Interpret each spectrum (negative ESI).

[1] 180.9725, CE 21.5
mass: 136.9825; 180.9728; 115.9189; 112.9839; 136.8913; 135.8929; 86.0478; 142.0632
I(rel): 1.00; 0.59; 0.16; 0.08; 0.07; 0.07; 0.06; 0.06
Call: Reads as inorganic or metal-containing ion. (p = 0.80). It comes off at 172 s.

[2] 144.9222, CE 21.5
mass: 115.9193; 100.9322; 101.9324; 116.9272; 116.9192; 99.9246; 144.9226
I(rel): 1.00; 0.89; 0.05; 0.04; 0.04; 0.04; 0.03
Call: Reads as inorganic or metal-containing ion. (p = 0.80). It comes off at 172 s.

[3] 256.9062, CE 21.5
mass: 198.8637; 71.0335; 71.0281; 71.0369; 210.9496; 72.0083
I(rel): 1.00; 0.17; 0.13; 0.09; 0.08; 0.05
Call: Reads as inorganic or metal-containing ion. A better scan would help confirm this. (p = 0.78). It comes off at 173 s.

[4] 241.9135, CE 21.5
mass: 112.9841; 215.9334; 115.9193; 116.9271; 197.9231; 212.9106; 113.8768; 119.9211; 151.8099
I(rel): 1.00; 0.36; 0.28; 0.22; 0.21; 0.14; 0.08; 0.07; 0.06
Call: Reads as inorganic or metal-containing ion. (p = 0.80). It comes off at 173 s.

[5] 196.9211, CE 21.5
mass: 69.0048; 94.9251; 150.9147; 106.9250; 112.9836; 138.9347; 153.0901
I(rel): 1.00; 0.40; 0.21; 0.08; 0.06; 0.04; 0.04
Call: Reads as inorganic or metal-containing ion. A better scan would help confirm this. (p = 0.78). It comes off at 173 s.

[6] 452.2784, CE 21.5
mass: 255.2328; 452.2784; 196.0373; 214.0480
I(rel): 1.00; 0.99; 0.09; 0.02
ann: C16H31O2-; C21H43NO7P- precursor; C5H11NO5P-; -
Call: Likely the lipid LPE 16:0 (C21H44NO7P, [M-H]-). (p = 0.78). It comes off at 174 s.

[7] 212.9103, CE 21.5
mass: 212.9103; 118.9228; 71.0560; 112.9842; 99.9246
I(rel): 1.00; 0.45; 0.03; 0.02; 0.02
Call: Reads as inorganic or metal-containing ion. (p = 0.65). It comes off at 174 s.

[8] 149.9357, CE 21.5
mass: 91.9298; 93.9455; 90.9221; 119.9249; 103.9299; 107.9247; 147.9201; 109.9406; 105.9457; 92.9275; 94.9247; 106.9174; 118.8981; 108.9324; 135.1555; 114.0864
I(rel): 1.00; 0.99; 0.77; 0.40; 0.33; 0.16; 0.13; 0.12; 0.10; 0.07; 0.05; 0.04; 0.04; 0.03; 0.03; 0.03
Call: Reads as inorganic or metal-containing ion. (p = 0.80). It comes off at 174 s.

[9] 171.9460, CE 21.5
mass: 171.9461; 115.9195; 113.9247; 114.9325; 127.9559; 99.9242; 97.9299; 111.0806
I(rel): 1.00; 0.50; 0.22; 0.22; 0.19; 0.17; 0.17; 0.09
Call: Reads as inorganic or metal-containing ion. (p = 0.80). It comes off at 174 s.

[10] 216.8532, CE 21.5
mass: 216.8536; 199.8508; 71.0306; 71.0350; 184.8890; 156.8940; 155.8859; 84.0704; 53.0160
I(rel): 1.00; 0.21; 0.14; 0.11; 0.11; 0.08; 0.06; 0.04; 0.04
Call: Reads as inorganic or metal-containing ion. (p = 0.80). It comes off at 174 s.

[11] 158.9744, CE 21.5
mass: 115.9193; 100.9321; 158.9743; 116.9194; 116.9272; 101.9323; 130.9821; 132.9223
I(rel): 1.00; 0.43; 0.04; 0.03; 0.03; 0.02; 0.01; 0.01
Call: Reads as inorganic or metal-containing ion. (p = 0.80). It comes off at 175 s.

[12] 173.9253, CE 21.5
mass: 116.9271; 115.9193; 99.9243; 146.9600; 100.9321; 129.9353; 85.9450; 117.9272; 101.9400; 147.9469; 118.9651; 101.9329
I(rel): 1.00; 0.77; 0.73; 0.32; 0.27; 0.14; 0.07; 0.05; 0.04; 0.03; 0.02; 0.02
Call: Reads as inorganic or metal-containing ion. (p = 0.80). It comes off at 175 s.

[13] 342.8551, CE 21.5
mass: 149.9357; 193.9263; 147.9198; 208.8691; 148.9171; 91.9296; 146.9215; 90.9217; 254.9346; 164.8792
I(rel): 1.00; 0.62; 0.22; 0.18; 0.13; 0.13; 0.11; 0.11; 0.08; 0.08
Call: Reads as inorganic or metal-containing ion. (p = 0.80). It comes off at 175 s.

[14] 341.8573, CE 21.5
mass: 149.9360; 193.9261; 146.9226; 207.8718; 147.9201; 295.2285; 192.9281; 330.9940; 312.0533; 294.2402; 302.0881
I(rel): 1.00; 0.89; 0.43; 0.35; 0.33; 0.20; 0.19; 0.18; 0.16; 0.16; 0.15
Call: Reads as inorganic or metal-containing ion. (p = 0.80). It comes off at 175 s.

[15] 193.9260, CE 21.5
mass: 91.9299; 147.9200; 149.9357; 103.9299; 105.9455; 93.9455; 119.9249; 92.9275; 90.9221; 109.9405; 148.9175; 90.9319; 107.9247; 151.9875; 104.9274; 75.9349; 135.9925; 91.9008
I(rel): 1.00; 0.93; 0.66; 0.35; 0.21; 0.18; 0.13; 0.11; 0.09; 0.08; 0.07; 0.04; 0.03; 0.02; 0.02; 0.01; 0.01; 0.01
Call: Reads as inorganic or metal-containing ion. (p = 0.80). It comes off at 176 s.

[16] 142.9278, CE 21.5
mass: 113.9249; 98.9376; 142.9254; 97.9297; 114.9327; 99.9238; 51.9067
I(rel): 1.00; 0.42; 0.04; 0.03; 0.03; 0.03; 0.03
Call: Reads as inorganic or metal-containing ion. A better scan would help confirm this. (p = 0.78). It comes off at 176 s.

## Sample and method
Source: Solanum lycopersicum
Mass spectrometer: Thermo Q Exactive Plus Orbitrap
Sample metadata: treatment: control (no waterlogging); extract: isopropanol/chloroform/methanol lipid extraction; strain: Moneymaker; material: roots; method: C30 reversed phase, negative mode
Project: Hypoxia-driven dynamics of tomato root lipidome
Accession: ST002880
